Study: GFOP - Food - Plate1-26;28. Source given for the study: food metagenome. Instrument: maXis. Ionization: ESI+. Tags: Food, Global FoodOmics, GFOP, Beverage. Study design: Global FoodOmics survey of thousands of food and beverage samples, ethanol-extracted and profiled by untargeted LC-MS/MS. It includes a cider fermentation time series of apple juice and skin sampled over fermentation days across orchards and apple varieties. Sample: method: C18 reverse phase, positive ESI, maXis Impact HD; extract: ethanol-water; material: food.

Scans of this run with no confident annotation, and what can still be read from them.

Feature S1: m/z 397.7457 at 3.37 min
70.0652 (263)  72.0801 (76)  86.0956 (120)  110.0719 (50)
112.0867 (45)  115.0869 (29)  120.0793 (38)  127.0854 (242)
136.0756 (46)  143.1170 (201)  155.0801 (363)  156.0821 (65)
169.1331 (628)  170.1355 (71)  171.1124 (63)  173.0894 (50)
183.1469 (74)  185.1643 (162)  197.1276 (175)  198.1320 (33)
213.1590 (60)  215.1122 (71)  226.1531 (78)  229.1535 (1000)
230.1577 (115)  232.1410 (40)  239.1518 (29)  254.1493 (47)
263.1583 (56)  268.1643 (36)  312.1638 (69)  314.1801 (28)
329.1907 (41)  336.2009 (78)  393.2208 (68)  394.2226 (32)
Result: Low-mass fragments fit 86.0956 C5H12N+, 72.0801 C4H10N+, 70.0652 C4H8N+. Possible markers: 70.0652 (proline immonium).

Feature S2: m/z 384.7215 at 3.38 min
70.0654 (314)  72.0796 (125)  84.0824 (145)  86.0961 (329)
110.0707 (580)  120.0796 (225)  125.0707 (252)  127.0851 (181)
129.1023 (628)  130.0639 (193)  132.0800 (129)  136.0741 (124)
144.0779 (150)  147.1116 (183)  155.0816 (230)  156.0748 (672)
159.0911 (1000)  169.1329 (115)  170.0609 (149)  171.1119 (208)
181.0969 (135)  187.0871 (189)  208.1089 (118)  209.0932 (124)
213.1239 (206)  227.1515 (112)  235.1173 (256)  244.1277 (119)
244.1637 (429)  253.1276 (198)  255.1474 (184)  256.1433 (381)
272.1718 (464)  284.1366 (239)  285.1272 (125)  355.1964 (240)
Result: Low-mass fragments fit 159.0911 C10H11N2+, 147.1116 C6H15N2O2+, 132.0800 C9H10N+, 86.0961 C5H12N+, 72.0796 C4H10N+, 70.0654 C4H8N+. Possible markers: 159.0911 (tryptophan immonium), 86.0961 (leucine or isoleucine immonium), 70.0654 (proline immonium).

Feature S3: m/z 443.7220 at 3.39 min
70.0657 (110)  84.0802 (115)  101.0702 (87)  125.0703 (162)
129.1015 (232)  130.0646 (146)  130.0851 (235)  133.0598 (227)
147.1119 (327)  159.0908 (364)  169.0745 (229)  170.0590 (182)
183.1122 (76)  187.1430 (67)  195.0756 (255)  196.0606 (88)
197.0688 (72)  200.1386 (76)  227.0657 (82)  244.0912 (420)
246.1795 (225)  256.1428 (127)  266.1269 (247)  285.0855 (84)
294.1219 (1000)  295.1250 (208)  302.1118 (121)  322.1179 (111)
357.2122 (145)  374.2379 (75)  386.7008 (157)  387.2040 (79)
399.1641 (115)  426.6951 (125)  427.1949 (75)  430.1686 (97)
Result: Precursor loses NH3 to 426.6951. Low-mass fragments fit 159.0908 C10H11N2+, 147.1119 C6H15N2O2+, 130.0646 C9H8N+, 101.0702 C4H9N2O+, 84.0802 C5H10N+, 70.0657 C4H8N+. Possible markers: 159.0908 (tryptophan immonium).

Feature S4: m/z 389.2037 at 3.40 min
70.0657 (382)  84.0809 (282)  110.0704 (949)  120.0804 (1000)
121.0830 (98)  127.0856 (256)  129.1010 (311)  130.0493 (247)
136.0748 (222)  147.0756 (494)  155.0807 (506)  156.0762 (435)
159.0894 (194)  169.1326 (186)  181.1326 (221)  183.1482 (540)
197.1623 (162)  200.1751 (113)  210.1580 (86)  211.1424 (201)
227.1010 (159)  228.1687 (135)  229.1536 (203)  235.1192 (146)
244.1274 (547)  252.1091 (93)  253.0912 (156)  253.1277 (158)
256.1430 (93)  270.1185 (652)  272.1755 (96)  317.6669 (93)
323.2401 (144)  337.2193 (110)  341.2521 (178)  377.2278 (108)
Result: Low-mass fragments fit 147.0756 C5H11N2O3+, 130.0493 C5H8NO3+, 84.0809 C5H10N+, 70.0657 C4H8N+. Possible markers: 84.0809 (lysine or pipecolate immonium), 70.0657 (proline immonium).

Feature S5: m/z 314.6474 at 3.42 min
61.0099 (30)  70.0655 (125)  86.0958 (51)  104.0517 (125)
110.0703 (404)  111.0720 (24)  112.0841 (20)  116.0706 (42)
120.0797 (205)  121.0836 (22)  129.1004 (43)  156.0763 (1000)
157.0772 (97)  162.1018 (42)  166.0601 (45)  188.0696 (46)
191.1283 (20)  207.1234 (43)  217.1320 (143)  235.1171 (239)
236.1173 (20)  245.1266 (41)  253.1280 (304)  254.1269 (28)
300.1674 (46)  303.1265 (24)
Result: Low-mass fragments fit 86.0958 C5H12N+, 70.0655 C4H8N+.

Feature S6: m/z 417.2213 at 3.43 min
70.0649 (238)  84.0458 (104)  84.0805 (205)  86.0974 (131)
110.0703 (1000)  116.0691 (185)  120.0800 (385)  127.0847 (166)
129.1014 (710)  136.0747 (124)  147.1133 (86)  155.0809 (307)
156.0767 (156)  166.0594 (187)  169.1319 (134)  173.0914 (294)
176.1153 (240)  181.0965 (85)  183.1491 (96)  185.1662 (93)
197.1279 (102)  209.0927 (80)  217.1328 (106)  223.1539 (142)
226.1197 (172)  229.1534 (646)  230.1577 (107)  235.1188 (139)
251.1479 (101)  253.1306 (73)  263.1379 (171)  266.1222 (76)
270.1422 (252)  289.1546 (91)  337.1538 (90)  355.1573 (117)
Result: Low-mass fragments fit 116.0691 C5H10NO2+, 86.0974 C5H12N+, 84.0805 C5H10N+, 70.0649 C4H8N+. Possible markers: 84.0805 (lysine or pipecolate immonium), 70.0649 (proline immonium).

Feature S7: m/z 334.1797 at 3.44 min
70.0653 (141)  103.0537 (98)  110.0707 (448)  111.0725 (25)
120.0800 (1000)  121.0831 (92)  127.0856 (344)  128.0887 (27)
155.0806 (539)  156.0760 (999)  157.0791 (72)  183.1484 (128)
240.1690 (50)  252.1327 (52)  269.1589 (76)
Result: Candidate ion formulas, none certain: C14H28N3O4S+ 0.09. Low-mass fragments fit 103.0537 C8H7+, 70.0653 C4H8N+.

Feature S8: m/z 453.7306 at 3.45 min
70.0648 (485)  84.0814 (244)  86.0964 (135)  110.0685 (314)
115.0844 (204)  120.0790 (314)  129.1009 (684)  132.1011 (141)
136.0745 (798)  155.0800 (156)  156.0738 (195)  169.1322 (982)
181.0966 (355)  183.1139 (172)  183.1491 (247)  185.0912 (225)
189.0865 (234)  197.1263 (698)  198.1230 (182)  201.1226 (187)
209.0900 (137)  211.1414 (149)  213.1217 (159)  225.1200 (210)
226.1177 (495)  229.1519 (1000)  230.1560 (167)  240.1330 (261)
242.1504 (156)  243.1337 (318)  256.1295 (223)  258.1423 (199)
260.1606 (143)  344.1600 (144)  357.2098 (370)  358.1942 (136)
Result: Low-mass fragments fit 86.0964 C5H12N+, 84.0814 C5H10N+, 70.0648 C4H8N+. Possible markers: 84.0814 (lysine or pipecolate immonium), 70.0648 (proline immonium).

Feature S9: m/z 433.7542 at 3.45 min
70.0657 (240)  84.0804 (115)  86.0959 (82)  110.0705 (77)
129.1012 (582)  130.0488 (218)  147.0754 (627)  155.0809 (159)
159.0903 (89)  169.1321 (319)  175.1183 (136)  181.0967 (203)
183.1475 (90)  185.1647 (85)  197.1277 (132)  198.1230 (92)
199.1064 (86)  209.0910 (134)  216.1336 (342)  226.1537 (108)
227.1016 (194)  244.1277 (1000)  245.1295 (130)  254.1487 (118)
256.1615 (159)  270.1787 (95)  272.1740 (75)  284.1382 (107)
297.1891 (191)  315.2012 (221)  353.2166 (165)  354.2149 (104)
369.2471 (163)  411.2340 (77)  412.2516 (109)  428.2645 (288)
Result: Low-mass fragments fit 147.0754 C5H11N2O3+, 86.0959 C5H12N+, 84.0804 C5H10N+, 70.0657 C4H8N+. Possible markers: 70.0657 (proline immonium).

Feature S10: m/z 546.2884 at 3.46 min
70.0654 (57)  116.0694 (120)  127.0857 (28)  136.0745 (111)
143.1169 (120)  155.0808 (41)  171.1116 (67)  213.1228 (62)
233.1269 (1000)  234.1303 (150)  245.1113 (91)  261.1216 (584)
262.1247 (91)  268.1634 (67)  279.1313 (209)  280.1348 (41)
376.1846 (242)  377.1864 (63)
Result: [M+H]+ of C27H39N5O7; a weak lead is CC(N)C(=O)NC(C(=O)N1CCCC1C(=O)NC(Cc1ccc(O)cc1)C(=O)N1CCCC1C(=O)O)C(C)C or something close to it. Class: Polypeptides.
Peak assignments: 70.0654: C4H8N+; 116.0694: C5H10NO2+; 136.0745: C8H10NO+; 143.1169: C7H15N2O+; 155.0808: C7H11N2O2+; 171.1116: C8H15N2O2+; 213.1228: C10H17N2O3+; 233.1269: C13H17N2O2+; 245.1113: C10H17N2O5+; 261.1216: C14H17N2O3+; 268.1634: C13H22N3O3+; 376.1846: C19H26N3O5+ (loss of C8H14N2O2)
Ranked candidates for C27H39N5O7 [M+H]+: CC(N)C(=O)NC(C(=O)N1CCCC1C(=O)NC(Cc1ccc(O)cc1)C(=O)N1CCCC1C(=O)O)C(C)C, p=63%; none of these, p=37%

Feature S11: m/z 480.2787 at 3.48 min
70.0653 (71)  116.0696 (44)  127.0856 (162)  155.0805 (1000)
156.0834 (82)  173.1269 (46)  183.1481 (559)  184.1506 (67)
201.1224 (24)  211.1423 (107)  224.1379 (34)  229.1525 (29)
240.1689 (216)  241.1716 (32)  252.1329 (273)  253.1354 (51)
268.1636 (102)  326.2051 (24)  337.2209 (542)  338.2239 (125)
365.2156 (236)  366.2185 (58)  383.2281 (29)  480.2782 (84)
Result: [M+H]+ of C23H37N5O6; a weak lead is CCC(C)C(NC(=O)C1CCCN1C(=O)CNC(=O)C1CCCN1)C(=O)N1CCCC1C(=O)O or something close to it. Class: Polypeptides.
Peak assignments: 70.0653: C4H8N+; 116.0696: C5H10NO2+; 127.0856: C6H11N2O+; 155.0805: C7H11N2O2+; 183.1481: C10H19N2O+; 240.1689: C12H22N3O2+; 252.1329: C12H18N3O3+; 268.1636: C13H22N3O3+; 337.2209: C17H29N4O3+ (loss of C6H9NO3); 365.2156: C18H29N4O4+ (loss of C5H9NO2); 480.2782: C23H38N5O6+ (precursor)
Ranked candidates for C23H37N5O6 [M+H]+: CCC(C)C(NC(=O)C1CCCN1C(=O)CNC(=O)C1CCCN1)C(=O)N1CCCC1C(=O)O, p=57%; CC(C)CC(NC(=O)C1CCCN1C(=O)CNC(=O)C1CCCN1)C(=O)N1CCCC1C(=O)O (in silico), p=3%; none of these, p=40%

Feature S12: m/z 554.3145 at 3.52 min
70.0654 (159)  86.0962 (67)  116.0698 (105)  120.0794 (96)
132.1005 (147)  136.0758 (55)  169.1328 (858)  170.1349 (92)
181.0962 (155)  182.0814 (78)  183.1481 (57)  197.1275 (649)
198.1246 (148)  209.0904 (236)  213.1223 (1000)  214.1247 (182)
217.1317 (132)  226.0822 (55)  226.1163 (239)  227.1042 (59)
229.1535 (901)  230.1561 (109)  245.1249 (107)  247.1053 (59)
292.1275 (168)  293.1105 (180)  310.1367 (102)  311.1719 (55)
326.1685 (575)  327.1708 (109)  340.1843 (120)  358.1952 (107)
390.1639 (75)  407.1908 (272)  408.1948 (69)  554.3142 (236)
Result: Low-mass fragments fit 116.0698 C5H10NO2+, 86.0962 C5H12N+, 70.0654 C4H8N+. Possible markers: 70.0654 (proline immonium).

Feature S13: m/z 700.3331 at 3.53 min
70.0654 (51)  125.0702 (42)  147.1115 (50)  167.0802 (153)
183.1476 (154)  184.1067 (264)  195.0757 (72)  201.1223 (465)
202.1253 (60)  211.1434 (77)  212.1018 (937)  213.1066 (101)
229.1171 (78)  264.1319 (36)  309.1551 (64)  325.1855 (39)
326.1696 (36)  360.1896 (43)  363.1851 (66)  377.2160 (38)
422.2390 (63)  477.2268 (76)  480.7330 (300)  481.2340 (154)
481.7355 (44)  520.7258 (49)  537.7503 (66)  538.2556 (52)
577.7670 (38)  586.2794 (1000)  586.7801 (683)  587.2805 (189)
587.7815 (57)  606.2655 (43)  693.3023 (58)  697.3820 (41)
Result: Low-mass fragments fit 147.1115 C6H15N2O2+, 70.0654 C4H8N+.

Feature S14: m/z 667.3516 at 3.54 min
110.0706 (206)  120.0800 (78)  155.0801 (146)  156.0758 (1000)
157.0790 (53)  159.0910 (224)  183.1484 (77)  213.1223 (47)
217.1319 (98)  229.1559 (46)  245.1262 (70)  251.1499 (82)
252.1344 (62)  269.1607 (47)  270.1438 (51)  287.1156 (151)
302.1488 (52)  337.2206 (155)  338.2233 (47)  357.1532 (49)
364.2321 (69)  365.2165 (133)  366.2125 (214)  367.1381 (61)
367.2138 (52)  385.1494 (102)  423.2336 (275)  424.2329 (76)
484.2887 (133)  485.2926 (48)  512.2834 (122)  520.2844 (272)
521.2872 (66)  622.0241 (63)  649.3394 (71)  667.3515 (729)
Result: Candidate ion formulas, none certain: C32H51N4O11+ 0.09. Low-mass fragments fit 159.0910 C10H11N2+. Possible markers: 159.0910 (tryptophan immonium).

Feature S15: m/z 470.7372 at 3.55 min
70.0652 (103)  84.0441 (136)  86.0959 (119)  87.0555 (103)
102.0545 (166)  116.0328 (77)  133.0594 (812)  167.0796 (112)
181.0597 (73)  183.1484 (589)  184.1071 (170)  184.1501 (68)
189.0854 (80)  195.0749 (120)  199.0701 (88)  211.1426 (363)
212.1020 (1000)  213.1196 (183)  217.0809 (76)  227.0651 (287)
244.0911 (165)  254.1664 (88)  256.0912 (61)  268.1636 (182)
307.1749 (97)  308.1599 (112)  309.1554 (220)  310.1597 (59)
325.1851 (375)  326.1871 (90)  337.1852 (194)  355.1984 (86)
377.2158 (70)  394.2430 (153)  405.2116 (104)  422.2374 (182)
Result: Low-mass fragments fit 116.0328 C4H6NO3+, 102.0545 C4H8NO2+, 87.0555 C3H7N2O+, 86.0959 C5H12N+, 84.0441 C4H6NO+, 70.0652 C4H8N+.

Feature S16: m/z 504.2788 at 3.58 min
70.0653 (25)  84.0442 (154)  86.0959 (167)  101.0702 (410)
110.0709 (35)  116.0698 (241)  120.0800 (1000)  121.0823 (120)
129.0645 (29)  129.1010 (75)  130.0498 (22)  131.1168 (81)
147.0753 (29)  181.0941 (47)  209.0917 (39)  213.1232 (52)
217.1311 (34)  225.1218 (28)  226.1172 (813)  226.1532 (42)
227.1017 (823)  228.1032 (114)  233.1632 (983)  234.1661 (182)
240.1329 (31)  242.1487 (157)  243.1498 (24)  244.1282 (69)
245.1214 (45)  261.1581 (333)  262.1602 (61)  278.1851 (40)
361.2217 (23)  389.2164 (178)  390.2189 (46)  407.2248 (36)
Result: Ion formula probably C25H38N5O6+. This scan alone may not settle the call.
Peak assignments: 84.0442: C4H6NO+; 86.0959: C5H12N+; 101.0702: C4H9N2O+; 116.0698: C5H10NO2+; 129.1010: C6H13N2O+; 131.1168: C6H15N2O+; 213.1232: C10H17N2O3+; 226.1172: C10H16N3O3+; 226.1532: C11H20N3O2+; 227.1017: C10H15N2O4+; 233.1632: C14H21N2O+; 242.1487: C11H20N3O3+; 244.1282: C10H18N3O4+; 261.1581: C15H21N2O2+; 389.2164: C20H29N4O4+ (loss of C5H9NO2)
Ranked candidates for C25H37N5O6 [M+H]+: CC(C)CC(NC(=O)C(N)Cc1ccccc1)C(=O)NC(CCC(N)=O)C(=O)N1CCCC1C(=O)O (in silico), p=12%; none of these, p=88%
